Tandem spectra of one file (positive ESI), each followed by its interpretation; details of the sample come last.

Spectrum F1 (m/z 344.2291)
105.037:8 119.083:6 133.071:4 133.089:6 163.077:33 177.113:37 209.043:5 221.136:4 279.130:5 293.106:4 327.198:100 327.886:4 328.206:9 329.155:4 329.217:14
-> Likely heptaethylene glycol, OCCOCCOCCOCCOCCOCCOCCO (C14H30O8, [M+NH4]+). Likely class: Organooxygen compounds. A better scan would help confirm this. (p = 0.89). Retention 135 s.
Peak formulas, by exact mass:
- m/z 163.077 C10H11O2+
- m/z 177.113 C8H17O4+
- m/z 327.198 C14H31O8+ (NH3 lost)
Structure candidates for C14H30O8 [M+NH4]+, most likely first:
- heptaethylene glycol, OCCOCCOCCOCCOCCOCCOCCO: 89%
- other: 11%

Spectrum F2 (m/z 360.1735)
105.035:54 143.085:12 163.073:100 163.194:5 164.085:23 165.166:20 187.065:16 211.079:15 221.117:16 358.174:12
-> Tentative formulas, best first: C19H26N3O2S+ (score 0.24, explains 79%). Retention 148 s.

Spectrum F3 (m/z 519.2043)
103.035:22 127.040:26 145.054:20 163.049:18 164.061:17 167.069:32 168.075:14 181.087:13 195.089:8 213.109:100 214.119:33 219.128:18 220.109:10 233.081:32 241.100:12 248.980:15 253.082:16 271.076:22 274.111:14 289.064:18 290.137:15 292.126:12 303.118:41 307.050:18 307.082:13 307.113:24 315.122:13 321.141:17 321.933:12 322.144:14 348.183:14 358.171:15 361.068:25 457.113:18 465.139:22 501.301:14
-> The ion is C23H35O13+. A better scan would help confirm this. Some main peaks are unassigned, so the spectrum may be mixed. Retention 152 s.

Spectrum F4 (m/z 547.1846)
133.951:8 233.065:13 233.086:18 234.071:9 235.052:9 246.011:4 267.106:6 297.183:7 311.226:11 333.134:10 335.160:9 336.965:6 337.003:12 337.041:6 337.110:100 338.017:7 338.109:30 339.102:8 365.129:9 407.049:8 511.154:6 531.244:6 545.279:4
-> Tentative formulas, best first: C25H31N4O8S+ (score 0.12, explains 88%). Retention 152 s.

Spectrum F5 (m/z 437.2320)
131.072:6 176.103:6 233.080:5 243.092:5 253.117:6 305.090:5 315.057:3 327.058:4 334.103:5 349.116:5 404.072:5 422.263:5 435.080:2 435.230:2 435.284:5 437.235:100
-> The ion is C18H38NaO10+. Another ion of the same compound would help confirm this. Retention 152 s.

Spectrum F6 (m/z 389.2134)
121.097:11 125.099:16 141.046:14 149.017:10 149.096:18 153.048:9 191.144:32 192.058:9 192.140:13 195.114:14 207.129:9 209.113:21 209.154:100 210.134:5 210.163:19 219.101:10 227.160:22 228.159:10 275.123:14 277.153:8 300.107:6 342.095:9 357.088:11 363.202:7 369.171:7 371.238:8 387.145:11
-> C19H33O8+; most likely C19H32O8 as [M+H]+. No structure assigned. Likely class: Fatty Acyls. (p = 0.82). Retention 154 s.
Peak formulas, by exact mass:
- m/z 149.096 C10H13O+
- m/z 191.144 C13H19O+
- m/z 209.154 C13H21O2+
- m/z 363.202 C17H31O8+ (C2H2 lost)
Structure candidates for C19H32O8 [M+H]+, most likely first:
- icariside B5, CC1=CC(=O)CC(C)(C)C1(O)CCC(C)OC1OC(CO)C(O)C(O)C1O: 20%
- other: 80%

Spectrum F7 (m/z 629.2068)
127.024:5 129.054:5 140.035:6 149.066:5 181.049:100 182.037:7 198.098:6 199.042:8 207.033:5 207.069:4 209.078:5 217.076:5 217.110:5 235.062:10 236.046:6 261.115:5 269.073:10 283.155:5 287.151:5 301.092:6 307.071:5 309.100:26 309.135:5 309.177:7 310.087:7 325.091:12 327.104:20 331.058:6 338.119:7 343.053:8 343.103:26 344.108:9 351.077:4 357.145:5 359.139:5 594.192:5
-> Ion formula probably C28H37O16+. (p = 0.57). Retention 162 s.
Peak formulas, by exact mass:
- m/z 127.024 C2H7O6+
- m/z 129.054 C6H9O3+
- m/z 181.049 C9H9O4+
- m/z 235.062 C12H11O5+
- m/z 261.115 C15H17O4+
- m/z 283.155 C15H23O5+
- m/z 287.151 C14H23O6+
- m/z 301.092 C13H17O8+
- m/z 309.100 C15H17O7+
- m/z 309.135 C16H21O6+
- m/z 325.091 C15H17O8+
- m/z 327.104 C22H15O3+
- m/z 331.058 C20H11O5+
- m/z 343.103 C15H19O9+
- m/z 351.077 C9H19O14+

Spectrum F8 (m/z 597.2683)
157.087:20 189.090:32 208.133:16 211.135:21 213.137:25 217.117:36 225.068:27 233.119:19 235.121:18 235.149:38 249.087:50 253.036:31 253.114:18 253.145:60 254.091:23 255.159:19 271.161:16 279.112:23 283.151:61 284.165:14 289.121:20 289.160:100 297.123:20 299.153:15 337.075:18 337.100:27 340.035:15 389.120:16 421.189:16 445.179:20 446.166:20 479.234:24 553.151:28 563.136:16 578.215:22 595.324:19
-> C26H45O15+; most likely C26H44O15 as [M+H]+. No structure assigned. A better scan would help confirm this. (p = 0.78). Retention 166 s.
Peak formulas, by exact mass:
- m/z 157.087 C8H13O3+
- m/z 189.090 C12H13O2+
- m/z 211.135 C12H19O3+
- m/z 233.119 C14H17O3+
- m/z 235.149 C18H19+
- m/z 253.036 C11H9O7+
- m/z 253.145 C14H21O4+
- m/z 255.159 C14H23O4+
- m/z 283.151 C22H19+
- m/z 289.121 C20H17O2+
- m/z 289.160 C21H21O+
- m/z 337.075 C12H17O11+
- m/z 337.100 C9H21O13+
- m/z 421.189 C15H33O13+
- m/z 479.234 C18H39O14+

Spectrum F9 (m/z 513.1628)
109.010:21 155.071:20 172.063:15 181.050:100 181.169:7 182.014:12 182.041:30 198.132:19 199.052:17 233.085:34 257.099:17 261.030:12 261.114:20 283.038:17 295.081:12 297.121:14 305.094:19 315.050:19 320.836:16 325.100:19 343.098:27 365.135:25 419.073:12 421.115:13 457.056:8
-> Ion formula probably C23H29O13+. A better scan would help confirm this. Retention 169 s.

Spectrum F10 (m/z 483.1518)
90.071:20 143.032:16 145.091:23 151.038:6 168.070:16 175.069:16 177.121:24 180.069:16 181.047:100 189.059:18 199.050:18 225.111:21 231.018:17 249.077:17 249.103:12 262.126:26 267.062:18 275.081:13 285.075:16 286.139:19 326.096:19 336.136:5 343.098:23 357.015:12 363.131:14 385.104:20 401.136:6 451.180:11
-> Ion formula probably C22H27O12+. A better scan would help confirm this. Some main peaks are unassigned, so the spectrum may be mixed. Retention 170 s.

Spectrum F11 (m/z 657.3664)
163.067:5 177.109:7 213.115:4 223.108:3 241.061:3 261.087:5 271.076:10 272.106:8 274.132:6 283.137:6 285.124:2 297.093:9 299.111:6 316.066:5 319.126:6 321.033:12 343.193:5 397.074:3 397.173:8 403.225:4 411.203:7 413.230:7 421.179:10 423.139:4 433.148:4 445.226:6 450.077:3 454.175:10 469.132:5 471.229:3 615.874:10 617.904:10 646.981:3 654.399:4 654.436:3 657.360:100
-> The ion is C28H58NaO15+. Another ion of the same compound would help confirm this. Retention 178 s.

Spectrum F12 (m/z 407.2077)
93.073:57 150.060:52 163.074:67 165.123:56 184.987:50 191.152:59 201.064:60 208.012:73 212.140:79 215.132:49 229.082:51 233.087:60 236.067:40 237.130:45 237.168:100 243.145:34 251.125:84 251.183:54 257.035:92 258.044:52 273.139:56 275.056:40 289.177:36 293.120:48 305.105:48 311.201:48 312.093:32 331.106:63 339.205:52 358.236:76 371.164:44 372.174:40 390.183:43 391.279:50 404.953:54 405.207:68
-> Losses from the precursor: NH3 to 390.183, H2O + NH3 to 372.174. Retention 216 s.

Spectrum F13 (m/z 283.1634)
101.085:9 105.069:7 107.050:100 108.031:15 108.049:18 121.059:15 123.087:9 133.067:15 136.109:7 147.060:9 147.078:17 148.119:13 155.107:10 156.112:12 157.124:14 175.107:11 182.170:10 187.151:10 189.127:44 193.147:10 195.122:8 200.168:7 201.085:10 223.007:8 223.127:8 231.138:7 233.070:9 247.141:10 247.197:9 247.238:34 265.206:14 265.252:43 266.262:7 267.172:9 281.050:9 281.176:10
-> Ion formula probably C17H24NaO2+. Another ion of the same compound would help confirm this. Retention 218 s.

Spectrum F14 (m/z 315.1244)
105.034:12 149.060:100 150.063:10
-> Likely Diethylene glycol dibenzoate, O=C(OCCOCCOC(=O)c1ccccc1)c1ccccc1 (C18H18O5, [M+H]+). A better scan would help confirm this. (p = 0.86). Retention 262 s.
Peak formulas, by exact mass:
- m/z 105.034 C7H5O+ benzoyl
- m/z 149.060 C9H9O2+
Structure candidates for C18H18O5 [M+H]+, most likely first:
- Diethylene glycol dibenzoate, O=C(OCCOCCOC(=O)c1ccccc1)c1ccccc1: 86%
- other: 14%

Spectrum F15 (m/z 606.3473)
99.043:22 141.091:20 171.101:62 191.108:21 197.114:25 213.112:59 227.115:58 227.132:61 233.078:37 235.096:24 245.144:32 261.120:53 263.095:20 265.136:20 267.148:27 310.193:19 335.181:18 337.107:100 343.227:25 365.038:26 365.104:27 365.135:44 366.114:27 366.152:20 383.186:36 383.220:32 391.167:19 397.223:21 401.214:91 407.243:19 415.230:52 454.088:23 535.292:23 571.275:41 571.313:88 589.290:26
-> Ion formula probably C29H52NO12+. Another ion of the same compound would help confirm this. (p = 0.61). Retention 300 s.
Peak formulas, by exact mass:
- m/z 99.043 C5H7O2+
- m/z 141.091 C8H13O2+
- m/z 171.101 C9H15O3+
- m/z 191.108 C12H15O2+
- m/z 213.112 C11H17O4+
- m/z 235.096 C13H15O4+
- m/z 365.104 C14H21O11+
- m/z 397.223 C21H33O7+
- m/z 401.214 C20H33O8+
- m/z 415.230 C21H35O8+
- m/z 535.292 C29H43O9+ (H9NO3 lost)
- m/z 571.313 C29H47O11+ (H2O + NH3 lost)

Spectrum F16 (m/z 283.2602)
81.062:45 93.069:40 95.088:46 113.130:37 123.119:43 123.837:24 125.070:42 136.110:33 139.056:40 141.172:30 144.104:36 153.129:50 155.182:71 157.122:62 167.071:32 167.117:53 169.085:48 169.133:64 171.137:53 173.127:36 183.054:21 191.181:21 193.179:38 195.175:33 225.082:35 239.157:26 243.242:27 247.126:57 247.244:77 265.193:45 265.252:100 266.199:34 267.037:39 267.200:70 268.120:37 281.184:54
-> Ion formula probably C18H35O2+. A better scan would help confirm this. Some main peaks are unassigned, so the spectrum may be mixed. Retention 304 s.

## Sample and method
Source: Homo sapiens
Mass spectrometer: maXis
Run details: clinical group: deceased; material: skin swab; extract: 80% methanol; method: reverse phase C18, positive ESI, maXis II; treatment: decomposition of donor body outdoors
Dataset: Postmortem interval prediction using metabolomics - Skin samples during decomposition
